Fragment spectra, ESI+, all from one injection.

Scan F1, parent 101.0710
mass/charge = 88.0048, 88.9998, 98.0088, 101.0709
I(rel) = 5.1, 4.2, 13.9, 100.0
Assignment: Tentative composition C4H9N2O+. A better scan would help confirm this. Elutes at 12.0 min.

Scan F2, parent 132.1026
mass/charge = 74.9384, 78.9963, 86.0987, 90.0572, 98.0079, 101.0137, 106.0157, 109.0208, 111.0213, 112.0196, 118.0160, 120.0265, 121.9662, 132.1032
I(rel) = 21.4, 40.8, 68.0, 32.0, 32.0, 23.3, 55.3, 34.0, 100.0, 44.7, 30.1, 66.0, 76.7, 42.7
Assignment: The ion is C6H14NO2+. Some main peaks are unassigned, so the spectrum may be mixed. Elutes at 12.5 min.

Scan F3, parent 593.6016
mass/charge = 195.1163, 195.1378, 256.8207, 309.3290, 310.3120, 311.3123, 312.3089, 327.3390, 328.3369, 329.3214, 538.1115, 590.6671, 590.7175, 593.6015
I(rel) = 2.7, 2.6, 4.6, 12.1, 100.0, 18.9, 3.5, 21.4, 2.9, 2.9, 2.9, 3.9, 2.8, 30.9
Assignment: Tentative composition C38H77N2O2+. The call may need more than this one scan. Elutes at 12.2 min.
Chance of each structure for C38H76N2O2 [M+H]+: CCCCCCCCCCCCCCCCCC(=O)NCCNC(=O)CCCCCCCCCCCCCCCCC, p=0.39 | none of these, p=0.61
Assigned peaks: 309.3290: C20H41N2+ | 310.3120: C20H40NO+ | 327.3390: C20H43N2O+ | 593.6015: precursor

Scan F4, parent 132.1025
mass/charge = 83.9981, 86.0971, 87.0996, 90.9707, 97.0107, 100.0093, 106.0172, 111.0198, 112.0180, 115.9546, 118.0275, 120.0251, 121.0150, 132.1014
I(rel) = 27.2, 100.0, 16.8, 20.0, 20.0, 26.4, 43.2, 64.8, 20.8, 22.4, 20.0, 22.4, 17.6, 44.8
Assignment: Likely formula C6H13NO2 ([M+H]+, ion C6H14NO2+). Some main peaks are unassigned, so the spectrum may be mixed. Elutes at 12.7 min.

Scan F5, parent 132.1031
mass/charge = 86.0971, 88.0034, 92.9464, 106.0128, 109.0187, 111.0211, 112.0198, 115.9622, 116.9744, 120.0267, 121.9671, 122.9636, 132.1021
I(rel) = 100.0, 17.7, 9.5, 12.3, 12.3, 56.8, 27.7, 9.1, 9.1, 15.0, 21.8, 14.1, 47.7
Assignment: Tentatively Leucine, CC(C)CC(N)C(=O)O or a related isomer (C6H13NO2, [M+H]+). Some main peaks are unassigned, so the spectrum may be mixed. Elutes at 12.1 min.

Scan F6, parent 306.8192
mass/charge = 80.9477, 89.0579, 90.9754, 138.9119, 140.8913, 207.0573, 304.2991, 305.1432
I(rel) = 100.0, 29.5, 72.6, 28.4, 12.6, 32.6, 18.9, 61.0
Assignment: Reads as inorganic or metal-containing ion. A better scan would help confirm this. Elutes at 12.8 min.

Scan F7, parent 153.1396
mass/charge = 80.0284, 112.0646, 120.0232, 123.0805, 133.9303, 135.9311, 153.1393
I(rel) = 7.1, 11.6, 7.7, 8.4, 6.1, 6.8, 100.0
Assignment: Tentative composition C9H17N2+. A better scan would help confirm this. Elutes at 13.0 min.

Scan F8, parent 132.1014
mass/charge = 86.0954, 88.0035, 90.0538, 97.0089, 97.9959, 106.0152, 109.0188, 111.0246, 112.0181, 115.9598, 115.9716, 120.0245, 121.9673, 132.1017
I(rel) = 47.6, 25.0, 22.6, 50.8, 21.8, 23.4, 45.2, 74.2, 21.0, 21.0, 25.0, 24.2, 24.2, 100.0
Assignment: The ion is C6H14NO2+. Some main peaks are unassigned, so the spectrum may be mixed. Elutes at 12.5 min.

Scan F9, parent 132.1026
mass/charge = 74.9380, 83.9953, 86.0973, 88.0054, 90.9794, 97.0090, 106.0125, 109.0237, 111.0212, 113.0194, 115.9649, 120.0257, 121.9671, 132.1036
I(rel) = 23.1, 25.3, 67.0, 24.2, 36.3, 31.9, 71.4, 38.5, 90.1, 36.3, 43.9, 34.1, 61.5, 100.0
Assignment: Likely formula C6H13NO2 ([M+H]+, ion C6H14NO2+). Some main peaks are unassigned, so the spectrum may be mixed. Elutes at 12.2 min.

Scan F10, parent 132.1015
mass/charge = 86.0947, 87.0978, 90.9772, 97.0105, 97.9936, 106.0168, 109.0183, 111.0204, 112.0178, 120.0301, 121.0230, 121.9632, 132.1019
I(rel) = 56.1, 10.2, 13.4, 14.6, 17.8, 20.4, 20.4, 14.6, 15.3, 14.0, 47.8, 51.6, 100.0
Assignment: Tentative composition C6H14NO2+. Some main peaks are unassigned, so the spectrum may be mixed. Elutes at 12.5 min.

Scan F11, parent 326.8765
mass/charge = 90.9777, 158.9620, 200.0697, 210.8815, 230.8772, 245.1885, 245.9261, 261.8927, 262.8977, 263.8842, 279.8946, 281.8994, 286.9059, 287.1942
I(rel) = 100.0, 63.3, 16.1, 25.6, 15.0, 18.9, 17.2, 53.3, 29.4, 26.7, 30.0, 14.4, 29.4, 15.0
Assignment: Tentative composition C8H4Cl4NaO4+. Some main peaks are unassigned, so the spectrum may be mixed. Elutes at 12.9 min.

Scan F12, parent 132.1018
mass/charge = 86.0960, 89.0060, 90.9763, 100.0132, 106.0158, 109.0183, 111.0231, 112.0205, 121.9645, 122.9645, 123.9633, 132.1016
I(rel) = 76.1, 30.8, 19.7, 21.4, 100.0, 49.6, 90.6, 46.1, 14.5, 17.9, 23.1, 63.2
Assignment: Likely formula C6H13NO2 ([M+H]+, ion C6H14NO2+). Some main peaks are unassigned, so the spectrum may be mixed. Elutes at 12.6 min.

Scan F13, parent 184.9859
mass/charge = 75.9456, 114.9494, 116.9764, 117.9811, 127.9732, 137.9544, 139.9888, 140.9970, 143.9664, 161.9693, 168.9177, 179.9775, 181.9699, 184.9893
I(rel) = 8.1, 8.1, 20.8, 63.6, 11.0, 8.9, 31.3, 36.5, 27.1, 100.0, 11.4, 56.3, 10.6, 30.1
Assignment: Reads as inorganic or metal-containing ion. Elutes at 13.0 min.

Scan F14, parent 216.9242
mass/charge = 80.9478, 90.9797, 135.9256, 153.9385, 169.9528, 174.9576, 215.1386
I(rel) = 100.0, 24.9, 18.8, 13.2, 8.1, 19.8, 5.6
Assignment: Likely salt cluster ion: C2H2O4ClNa4+. Elutes at 12.7 min.

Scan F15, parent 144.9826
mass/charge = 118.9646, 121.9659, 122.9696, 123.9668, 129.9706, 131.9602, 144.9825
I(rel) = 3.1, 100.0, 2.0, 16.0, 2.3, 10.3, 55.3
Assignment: Reads as inorganic or metal-containing ion. Elutes at 12.8 min.

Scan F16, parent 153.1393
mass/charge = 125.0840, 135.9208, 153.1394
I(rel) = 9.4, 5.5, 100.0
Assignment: Tentative composition C9H17N2+. A better scan would help confirm this. Elutes at 12.0 min.

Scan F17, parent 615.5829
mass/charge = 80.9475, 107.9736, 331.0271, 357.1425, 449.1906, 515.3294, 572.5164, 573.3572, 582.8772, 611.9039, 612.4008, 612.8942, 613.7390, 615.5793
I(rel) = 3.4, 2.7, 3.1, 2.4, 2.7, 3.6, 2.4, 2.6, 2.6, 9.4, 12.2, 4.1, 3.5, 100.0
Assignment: The ion is C38H76N2NaO2+. Another ion of the same compound would help confirm this. Elutes at 12.2 min.

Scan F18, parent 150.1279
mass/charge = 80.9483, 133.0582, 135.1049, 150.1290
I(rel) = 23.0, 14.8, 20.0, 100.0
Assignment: The ion is C10H16N+. Elutes at 12.8 min.

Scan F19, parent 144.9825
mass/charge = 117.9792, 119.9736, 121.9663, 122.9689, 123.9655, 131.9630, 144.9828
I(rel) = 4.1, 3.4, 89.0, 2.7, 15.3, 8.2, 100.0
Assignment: Reads as inorganic or metal-containing ion. Elutes at 12.8 min.

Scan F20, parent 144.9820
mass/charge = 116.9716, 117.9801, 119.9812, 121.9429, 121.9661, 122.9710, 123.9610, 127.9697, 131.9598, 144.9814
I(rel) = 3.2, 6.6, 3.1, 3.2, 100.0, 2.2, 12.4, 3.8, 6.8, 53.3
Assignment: Reads as inorganic or metal-containing ion. Elutes at 12.2 min.

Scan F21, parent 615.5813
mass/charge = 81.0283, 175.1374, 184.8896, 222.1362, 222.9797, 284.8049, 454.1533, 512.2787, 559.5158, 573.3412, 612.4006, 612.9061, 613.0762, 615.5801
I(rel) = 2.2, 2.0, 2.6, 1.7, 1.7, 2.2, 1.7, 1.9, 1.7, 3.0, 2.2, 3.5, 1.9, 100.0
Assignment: The ion is C38H76N2NaO2+. Another ion of the same compound would help confirm this. Elutes at 12.3 min.

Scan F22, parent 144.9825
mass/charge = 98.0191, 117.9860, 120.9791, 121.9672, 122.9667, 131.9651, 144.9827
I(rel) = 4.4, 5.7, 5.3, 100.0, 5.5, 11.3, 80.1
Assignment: Reads as inorganic or metal-containing ion. Elutes at 12.2 min.

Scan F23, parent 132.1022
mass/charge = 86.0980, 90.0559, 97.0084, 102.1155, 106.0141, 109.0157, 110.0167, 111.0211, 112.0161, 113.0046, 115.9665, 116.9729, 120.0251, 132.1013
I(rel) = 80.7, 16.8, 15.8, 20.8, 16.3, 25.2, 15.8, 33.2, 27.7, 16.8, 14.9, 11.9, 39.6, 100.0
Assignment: The ion is C6H14NO2+. Some main peaks are unassigned, so the spectrum may be mixed. Elutes at 12.0 min.

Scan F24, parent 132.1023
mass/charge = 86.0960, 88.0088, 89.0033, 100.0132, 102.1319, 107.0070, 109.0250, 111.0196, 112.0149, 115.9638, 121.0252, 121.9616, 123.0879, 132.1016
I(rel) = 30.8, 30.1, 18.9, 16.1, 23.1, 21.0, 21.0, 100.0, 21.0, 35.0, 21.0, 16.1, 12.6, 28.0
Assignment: Likely formula C6H13NO2 ([M+H]+, ion C6H14NO2+). Some main peaks are unassigned, so the spectrum may be mixed. Elutes at 12.1 min.

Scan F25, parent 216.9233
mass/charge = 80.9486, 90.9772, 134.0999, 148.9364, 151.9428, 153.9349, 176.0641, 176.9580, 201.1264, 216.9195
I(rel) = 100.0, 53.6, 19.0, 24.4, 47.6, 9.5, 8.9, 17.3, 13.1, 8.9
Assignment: Reads as inorganic or metal-containing ion. Elutes at 12.7 min.

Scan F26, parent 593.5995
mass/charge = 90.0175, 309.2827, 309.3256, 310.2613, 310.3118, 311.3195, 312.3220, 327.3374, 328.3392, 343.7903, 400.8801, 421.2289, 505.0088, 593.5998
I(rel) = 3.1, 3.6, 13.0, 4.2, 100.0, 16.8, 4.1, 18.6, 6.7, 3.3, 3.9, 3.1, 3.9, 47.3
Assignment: [M+H]+ of C38H76N2O2; probably CCCCCCCCCCCCCCCCCC(=O)NCCNC(=O)CCCCCCCCCCCCCCCCC or a near isomer. Class: Fatty Acyls. Elutes at 12.3 min.
Chance of each structure for C38H76N2O2 [M+H]+: CCCCCCCCCCCCCCCCCC(=O)NCCNC(=O)CCCCCCCCCCCCCCCCC, p=0.72 | none of these, p=0.28
Assigned peaks: 309.3256: C20H41N2+ | 310.3118: C20H40NO+ | 327.3374: C20H43N2O+ | 593.5998: precursor

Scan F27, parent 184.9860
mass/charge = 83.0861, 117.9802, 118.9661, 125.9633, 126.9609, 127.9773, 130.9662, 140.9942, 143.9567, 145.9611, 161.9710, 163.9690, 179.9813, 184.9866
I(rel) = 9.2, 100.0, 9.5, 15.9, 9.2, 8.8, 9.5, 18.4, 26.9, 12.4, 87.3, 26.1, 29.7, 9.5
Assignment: Reads as inorganic or metal-containing ion. Elutes at 13.1 min.

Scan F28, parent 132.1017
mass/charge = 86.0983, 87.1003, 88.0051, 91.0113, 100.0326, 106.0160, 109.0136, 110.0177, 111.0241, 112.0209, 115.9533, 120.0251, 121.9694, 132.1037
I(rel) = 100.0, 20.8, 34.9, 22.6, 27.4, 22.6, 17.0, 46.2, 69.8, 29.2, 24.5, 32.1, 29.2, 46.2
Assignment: The ion is C6H14NO2+. Some main peaks are unassigned, so the spectrum may be mixed. Elutes at 12.4 min.

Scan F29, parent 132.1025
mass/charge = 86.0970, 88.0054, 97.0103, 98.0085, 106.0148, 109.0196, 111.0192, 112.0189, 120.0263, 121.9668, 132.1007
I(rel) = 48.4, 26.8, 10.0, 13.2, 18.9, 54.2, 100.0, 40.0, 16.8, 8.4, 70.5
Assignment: The ion is C6H14NO2+. Some main peaks are unassigned, so the spectrum may be mixed. Elutes at 12.0 min.

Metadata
Mass spectrometer: maXis
Preparation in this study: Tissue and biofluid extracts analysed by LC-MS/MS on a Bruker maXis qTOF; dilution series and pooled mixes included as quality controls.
Run details: run type: pooled QC
Project: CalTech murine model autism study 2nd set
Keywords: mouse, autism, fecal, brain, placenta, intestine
